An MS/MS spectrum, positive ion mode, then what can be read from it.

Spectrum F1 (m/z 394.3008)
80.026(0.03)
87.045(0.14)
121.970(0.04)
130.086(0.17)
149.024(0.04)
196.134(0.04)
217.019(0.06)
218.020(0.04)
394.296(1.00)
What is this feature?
Fragments with one fitting formula: 130.086 C6H12NO2+, 87.045 C4H7O2+. Retention 6.6 min.

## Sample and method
Organism: Homo sapiens
MS platform: Exactive (Thermo Scientific)
Study design: Human hepatoma HepG2 cells were treated with palmitate to model lipotoxicity and selective insulin resistance. Lipid profiles of untreated and palmitate-treated cells were compared by LC-MS lipidomics.
Preparation in this study: Lipids extracted from cells, resuspended in chloroform/methanol 2:1; Ultimate 3000 UHPLC, Accucore C18 reverse phase column, Q Exactive Orbitrap, positive ESI, m/z 250-1800.
Extract: chloroform/methanol
Material: hepatoma cells
Strain: HepG2
Treatment: palmitate
Dataset: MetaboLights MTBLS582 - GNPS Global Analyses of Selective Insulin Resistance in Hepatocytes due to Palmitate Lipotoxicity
